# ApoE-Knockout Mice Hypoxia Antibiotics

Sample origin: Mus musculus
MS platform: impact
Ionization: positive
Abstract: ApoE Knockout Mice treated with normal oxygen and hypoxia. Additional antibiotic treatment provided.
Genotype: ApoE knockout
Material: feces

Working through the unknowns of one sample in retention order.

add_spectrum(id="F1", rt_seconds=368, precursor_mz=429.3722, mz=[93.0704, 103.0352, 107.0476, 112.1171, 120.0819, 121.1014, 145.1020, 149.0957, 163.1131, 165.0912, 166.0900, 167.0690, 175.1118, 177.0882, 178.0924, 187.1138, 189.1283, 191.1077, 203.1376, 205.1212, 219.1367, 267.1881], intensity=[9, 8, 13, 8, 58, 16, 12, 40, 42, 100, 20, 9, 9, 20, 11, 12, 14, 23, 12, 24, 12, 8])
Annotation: Low-mass fragments fit 163.1131 C11H15O+, 145.1020 C11H13+, 121.1014 C9H13+, 120.0819 C8H10N+, 93.0704 C7H9+. Possible markers: 120.0819 (phenylalanine immonium). Candidate ion formulas, none certain: C24H49N2O4+ 0.13.

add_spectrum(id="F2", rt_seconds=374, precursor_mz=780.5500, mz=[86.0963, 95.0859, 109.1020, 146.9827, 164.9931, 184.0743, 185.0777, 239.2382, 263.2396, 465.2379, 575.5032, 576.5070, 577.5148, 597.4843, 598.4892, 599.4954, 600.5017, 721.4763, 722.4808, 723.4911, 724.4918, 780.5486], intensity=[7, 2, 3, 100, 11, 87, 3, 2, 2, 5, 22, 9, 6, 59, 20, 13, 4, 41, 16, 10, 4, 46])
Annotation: A weak lead: PC 34:2, C42H80NO8P, [M+Na]+. (p = 0.60).
Annotated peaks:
780.5486 precursor
723.4911 C39H73NaO8P+ (loss of C3H7N)
721.4763 C39H71NaO8P+ (loss of C3H9N)
465.2379 C23H39NaO6P+
164.9931 C2H7NaO5P+
146.9827 C2H5NaO4P+
86.0963 C5H12N+

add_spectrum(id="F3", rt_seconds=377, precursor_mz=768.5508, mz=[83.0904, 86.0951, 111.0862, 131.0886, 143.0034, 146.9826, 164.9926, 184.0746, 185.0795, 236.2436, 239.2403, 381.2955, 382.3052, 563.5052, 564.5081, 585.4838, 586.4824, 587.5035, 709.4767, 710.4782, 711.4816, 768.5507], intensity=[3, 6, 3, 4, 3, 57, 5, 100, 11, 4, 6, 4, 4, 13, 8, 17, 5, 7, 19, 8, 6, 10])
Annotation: Ion formula probably C43H79NO8P+. Class: Glycerophospholipids. (p = 0.52).
Annotated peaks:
768.5507 precursor
709.4767 C40H70O8P+ (loss of C3H9N)
587.5035 C38H67O4+
586.4824 C37H64NO4+
564.5081 C32H71NO4P+
563.5052 C36H67O4+
86.0951 C5H12N+

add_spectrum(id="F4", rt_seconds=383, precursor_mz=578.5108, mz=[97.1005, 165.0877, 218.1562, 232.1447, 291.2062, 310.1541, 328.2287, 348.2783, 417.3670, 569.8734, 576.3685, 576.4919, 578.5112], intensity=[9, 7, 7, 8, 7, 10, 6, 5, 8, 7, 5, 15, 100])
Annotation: Composition C34H69NNaO4+; not identified further. This ion alone may not settle the call.

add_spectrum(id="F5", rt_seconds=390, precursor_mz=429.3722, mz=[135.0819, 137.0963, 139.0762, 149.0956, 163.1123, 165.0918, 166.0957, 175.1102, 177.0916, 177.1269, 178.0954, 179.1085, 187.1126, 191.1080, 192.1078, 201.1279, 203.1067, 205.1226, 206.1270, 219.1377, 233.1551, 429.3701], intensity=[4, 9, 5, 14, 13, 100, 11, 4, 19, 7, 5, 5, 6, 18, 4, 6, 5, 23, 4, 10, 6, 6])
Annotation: C29H49O2+; most likely C29H48O2 as [M+H]+. No structure assigned. Class: Prenol lipids. (p = 0.72).
Structure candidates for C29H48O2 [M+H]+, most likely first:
0.30 C=C(C)CCCC(C)CCCC(C)CCCC1(C)CCc2c(C)c(O)c(C)c(C)c2O1
0.03 C=C(C)C(CCC(C)CCCC(C)C)CCC1(C)CCc2c(C)c(O)c(C)c(C)c2O1
0.67 none of these
Annotated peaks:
429.3701 precursor
233.1551 C15H21O2+
219.1377 C14H19O2+
205.1226 C13H17O2+
203.1067 C13H15O2+
201.1279 C14H17O+
191.1080 C12H15O2+
187.1126 C13H15O+
179.1085 C11H15O2+
177.1269 C12H17O+
177.0916 C11H13O2+
165.0918 C10H13O2+
163.1123 C11H15O+
149.0956 C10H13O+
139.0762 C8H11O2+
137.0963 C9H13O+
135.0819 C9H11O+

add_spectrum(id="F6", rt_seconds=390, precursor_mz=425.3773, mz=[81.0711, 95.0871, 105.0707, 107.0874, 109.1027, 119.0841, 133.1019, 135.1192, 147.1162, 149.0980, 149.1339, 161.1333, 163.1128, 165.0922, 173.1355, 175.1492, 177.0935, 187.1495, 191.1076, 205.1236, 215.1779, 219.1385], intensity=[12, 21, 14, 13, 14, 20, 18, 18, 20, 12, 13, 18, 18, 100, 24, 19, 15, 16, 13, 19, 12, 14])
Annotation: Ion formula probably C30H49O+. This scan alone may not settle the call. Much of the strong signal is not assigned to this ion.

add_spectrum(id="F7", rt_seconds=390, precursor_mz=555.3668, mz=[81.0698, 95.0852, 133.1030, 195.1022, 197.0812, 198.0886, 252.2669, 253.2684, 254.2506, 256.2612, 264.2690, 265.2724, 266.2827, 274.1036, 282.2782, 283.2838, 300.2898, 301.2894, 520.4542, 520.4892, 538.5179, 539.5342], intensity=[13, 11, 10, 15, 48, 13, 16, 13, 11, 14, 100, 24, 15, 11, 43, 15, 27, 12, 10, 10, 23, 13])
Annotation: Ion formula probably C34H51O6+. This ion alone may not settle the call. Much of the strong signal is not assigned to this ion.

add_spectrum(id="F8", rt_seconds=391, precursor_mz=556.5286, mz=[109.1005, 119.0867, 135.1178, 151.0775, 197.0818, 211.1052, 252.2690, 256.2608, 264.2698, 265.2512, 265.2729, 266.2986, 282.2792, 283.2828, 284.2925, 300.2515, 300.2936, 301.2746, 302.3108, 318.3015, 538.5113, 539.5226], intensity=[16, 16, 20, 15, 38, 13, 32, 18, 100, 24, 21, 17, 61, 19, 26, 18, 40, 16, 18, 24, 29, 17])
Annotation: Probably Cer 34:0;O3, C34H69NO4, as [M+H]+. (p = 0.78).
Annotated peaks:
318.3015 C18H40NO3+
301.2746 C18H37O3+
300.2515 C17H34NO3+
282.2792 C18H36NO+
265.2512 C18H33O+
264.2698 C18H34N+
252.2690 C17H34N+
135.1178 C10H15+
119.0867 C9H11+
109.1005 C8H13+

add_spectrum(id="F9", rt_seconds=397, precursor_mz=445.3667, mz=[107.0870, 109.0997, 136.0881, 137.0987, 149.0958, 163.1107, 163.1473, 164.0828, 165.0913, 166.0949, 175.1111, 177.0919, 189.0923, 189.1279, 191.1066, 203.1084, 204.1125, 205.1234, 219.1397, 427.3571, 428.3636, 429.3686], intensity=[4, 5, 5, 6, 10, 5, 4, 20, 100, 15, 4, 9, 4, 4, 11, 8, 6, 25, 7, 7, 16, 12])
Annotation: C29H49O3+; most likely C29H48O3 as [M+H]+. No structure assigned. Class: Prenol lipids. (p = 0.84).
Structure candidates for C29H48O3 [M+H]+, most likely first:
0.17 Cc1c(C)c2c(c(C)c1O)CC(=O)C(C)(CCCC(C)CCCC(C)CCCC(C)C)O2
0.06 Cc1c(C)c2c(c(C)c1O)CCC(C)(CCCC(C)CCCC(C)CCCC1(C)CO1)O2 (in silico)
0.77 none of these
Annotated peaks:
427.3571 C29H47O2+ (loss of H2O)
219.1397 C14H19O2+
205.1234 C13H17O2+
203.1084 C13H15O2+
191.1066 C12H15O2+
177.0919 C11H13O2+
165.0913 C10H13O2+
163.1107 C11H15O+
149.0958 C10H13O+

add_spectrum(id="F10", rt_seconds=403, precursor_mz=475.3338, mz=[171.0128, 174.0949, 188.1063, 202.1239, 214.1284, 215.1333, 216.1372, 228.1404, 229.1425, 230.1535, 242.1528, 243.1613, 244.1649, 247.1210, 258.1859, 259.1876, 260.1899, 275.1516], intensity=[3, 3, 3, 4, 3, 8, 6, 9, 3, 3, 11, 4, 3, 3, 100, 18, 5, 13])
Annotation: Ion formula probably C31H43N2O2+. This scan alone may not settle the call. (p = 0.73).
Annotated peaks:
258.1859 C17H24NO+
242.1528 C16H20NO+
228.1404 C15H18NO+
216.1372 C14H18NO+
202.1239 C13H16NO+

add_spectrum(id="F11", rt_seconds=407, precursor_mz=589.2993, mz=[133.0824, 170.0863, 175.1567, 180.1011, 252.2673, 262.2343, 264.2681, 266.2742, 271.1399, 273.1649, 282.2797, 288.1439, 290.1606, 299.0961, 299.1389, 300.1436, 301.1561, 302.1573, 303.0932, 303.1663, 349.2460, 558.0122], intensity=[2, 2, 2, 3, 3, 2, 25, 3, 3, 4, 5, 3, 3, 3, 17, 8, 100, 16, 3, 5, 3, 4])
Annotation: Ion formula probably C33H41N4O6+. (p = 0.54).
Structure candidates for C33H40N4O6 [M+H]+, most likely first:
0.30 CCC1=C(C)C(=Cc2[nH]c(Cc3[nH]c(C=C4NC(=O)C(C)=C4CC)c(C)c3CCC(=O)O)c(CCC(=O)O)c2C)NC1=O
0.07 CC=c1c(C)c(O)[nH]c1=Cc1[nH]c(Cc2[nH]c(C=c3[nH]c(O)c(C)c3=CC)c(CCC(=O)O)c2C)c(C)c1CCC(=O)O
0.05 CCC1=C(C)C(=O)N=C1Cc1[nH]c(Cc2[nH]c(CC3=NC(=O)C(C)=C3CC)c(C)c2CCC(=O)O)c(CCC(=O)O)c1C
0.05 CCC1=C(C)C(=Cc2[nH]c(Cc3[nH]c(C=C4NC(=O)C(CC)=C4C)c(C)c3CCC(=O)O)c(CCC(=O)O)c2C)NC1=O
0.53 none of these
Annotated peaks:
303.1663 C12H23N4O5+
301.1561 C17H21N2O3+
299.1389 C17H19N2O3+
273.1649 C21H21+

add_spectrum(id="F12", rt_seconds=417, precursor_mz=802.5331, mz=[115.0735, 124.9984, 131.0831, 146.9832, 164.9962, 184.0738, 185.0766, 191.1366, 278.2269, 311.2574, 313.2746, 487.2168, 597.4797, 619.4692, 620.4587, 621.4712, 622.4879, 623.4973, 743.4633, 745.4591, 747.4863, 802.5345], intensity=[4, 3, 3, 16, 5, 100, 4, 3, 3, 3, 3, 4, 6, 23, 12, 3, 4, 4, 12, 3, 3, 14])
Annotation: Ion formula probably C46H77NO8P+. Class: Glycerophospholipids. (p = 0.76).
Annotated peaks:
802.5345 precursor
743.4633 C43H68O8P+ (loss of C3H9N)
184.0738 C5H15NO4P+
164.9962 C4H6O5P+
146.9832 C4H4O4P+

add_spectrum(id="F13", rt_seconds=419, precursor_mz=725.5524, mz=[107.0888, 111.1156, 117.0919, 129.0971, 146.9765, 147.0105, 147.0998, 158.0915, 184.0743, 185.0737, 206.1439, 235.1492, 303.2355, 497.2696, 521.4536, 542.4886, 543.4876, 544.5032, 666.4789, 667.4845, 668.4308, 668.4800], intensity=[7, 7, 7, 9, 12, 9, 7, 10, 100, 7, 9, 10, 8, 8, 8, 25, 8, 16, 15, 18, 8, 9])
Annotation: C41H78N2O6P+; most likely C41H77N2O6P as [M+H]+. No structure assigned. This scan alone may not settle the call. (p = 0.74).
Annotated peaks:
667.4845 C37H68N2O6P+ (loss of C4H10)
235.1492 C18H19+
184.0743 C5H15NO4P+
117.0919 C6H13O2+
111.1156 C8H15+

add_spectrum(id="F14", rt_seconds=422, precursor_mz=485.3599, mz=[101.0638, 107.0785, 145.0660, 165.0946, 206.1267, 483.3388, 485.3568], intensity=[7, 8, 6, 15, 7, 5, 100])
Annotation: Ion formula probably C29H50NaO4+. This ion alone may not settle the call.

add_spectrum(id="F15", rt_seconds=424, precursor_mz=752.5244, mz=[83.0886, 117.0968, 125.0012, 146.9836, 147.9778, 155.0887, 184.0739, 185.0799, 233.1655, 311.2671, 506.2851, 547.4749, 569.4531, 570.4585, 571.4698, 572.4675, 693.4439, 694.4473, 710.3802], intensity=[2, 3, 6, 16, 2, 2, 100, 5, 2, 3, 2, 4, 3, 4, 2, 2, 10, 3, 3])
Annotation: Probably PC 34:5, C42H74NO8P, as [M+H]+. This scan alone may not settle the call. (p = 0.76).
Annotated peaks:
693.4439 C39H66O8P+ (loss of C3H9N)
184.0739 C5H15NO4P+
146.9836 C4H4O4P+
125.0012 C2H6O4P+

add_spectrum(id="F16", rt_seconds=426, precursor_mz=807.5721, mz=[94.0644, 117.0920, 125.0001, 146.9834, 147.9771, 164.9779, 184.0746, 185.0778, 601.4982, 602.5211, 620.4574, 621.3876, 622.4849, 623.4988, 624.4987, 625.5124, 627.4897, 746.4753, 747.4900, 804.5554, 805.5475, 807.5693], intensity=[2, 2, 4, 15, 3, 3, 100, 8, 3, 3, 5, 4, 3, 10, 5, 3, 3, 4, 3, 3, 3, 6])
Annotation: A weak lead: PC 38:6, C46H80NO8P, [M+H]+. What was isolated is the M+1 isotope of that ion. (p = 0.66)

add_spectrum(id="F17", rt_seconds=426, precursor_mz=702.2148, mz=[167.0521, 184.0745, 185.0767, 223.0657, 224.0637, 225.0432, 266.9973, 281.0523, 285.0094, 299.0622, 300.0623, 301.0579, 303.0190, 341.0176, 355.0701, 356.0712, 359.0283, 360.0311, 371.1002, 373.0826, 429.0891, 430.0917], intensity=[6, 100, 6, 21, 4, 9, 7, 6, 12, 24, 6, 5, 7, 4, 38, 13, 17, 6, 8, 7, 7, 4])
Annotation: Likely siloxane background ion. (p = 0.95)

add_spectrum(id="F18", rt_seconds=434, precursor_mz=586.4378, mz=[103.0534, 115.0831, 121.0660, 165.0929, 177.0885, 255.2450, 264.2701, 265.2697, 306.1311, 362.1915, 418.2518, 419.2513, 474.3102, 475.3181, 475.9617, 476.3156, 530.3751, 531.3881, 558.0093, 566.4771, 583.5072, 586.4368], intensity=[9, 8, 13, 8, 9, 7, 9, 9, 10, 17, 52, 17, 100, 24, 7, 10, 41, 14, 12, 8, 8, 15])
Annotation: C36H61NO3P+; most likely C36H60NO3P as [M+H]+. No structure assigned. Class: Benzene and substituted derivatives. This scan alone may not settle the call. (p = 0.77).
Structure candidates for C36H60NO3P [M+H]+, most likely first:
0.09 CCCCN(CCCC)P(=O)(Oc1ccc(C(C)(C)C)cc1C(C)(C)C)Oc1ccc(C(C)(C)C)cc1C(C)(C)C (in silico)
0.03 CC(C)(C)c1cc(C(C)(C)C)c(OP(N)(=O)Oc2c(C(C)(C)C)cc(C(C)(C)C)cc2C(C)(C)C)c(C(C)(C)C)c1 (in silico)
0.88 none of these
Annotated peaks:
586.4368 precursor
530.3751 C32H53NO3P+ (loss of C4H8)
474.3102 C28H45NO3P+
418.2518 C24H37NO3P+
362.1915 C20H29NO3P+
264.2701 C18H34N+
103.0534 C8H7+

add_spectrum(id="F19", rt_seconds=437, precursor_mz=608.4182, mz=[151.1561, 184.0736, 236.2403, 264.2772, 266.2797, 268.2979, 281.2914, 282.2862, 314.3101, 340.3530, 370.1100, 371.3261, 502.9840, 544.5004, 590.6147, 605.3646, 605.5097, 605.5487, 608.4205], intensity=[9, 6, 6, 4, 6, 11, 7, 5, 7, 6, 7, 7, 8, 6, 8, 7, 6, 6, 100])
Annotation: Ion formula probably C36H60NNaO3P+. This ion alone may not settle the call.

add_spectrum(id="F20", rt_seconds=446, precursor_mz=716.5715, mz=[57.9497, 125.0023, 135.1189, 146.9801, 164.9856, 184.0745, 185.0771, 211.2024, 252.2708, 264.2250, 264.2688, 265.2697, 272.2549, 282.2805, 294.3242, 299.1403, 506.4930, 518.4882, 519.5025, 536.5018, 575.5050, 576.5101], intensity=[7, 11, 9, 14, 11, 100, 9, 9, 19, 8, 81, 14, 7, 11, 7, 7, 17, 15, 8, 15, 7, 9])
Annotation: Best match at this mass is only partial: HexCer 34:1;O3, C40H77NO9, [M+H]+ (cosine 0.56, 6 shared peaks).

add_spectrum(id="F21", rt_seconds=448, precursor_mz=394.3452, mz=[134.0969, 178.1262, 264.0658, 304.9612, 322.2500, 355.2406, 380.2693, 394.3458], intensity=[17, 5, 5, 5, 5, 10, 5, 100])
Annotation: [M+H]+ of C28H43N, probably DODPA, CC(C)(C)CC(C)(C)c1ccc(Nc2ccc(C(C)(C)CC(C)(C)C)cc2)cc1.

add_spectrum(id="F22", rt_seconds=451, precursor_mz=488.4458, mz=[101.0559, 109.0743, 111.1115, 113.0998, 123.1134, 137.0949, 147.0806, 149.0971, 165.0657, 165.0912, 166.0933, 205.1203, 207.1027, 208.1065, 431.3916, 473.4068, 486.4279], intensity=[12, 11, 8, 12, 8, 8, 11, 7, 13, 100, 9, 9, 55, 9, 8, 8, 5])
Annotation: Ion formula probably C32H58NO2+. (p = 0.68).
Structure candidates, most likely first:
0.17 C=CCOc1c(C)c(C)c2c(c1C)CCC(C)(CCCC(C)CCCC(C)CCCC(C)C)O2 as [M+NH4]+
0.13 C=C(C)Oc1c(C)c(C)c2c(c1C)CCC(C)(CCCC(C)CCCC(C)CCCC(C)C)O2 as [M+NH4]+
0.08 Cc1c(C)c2c(c(C)c1O)CCC(C)(C(CCCN)CCC(C)CCCC(C)CCCC(C)C)O2 as [M+H]+
0.03 CC=CCc1c(C)c2c(c(C)c1O)CCC(C)(CCCC(C)CCCC(C)CCCC(C)C)O2 as [M+NH4]+
0.03 Cc1c(C)c2c(c(C)c1OCCCN)CCC(C)(CCCC(C)CCCC(C)CCCC(C)C)O2 as [M+H]+
0.56 none of these
Annotated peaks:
431.3916 C29H51O2+ (loss of C3H7N)
165.0912 C10H13O2+
149.0971 C10H13O+
147.0806 C10H11O+
137.0949 C9H13O+
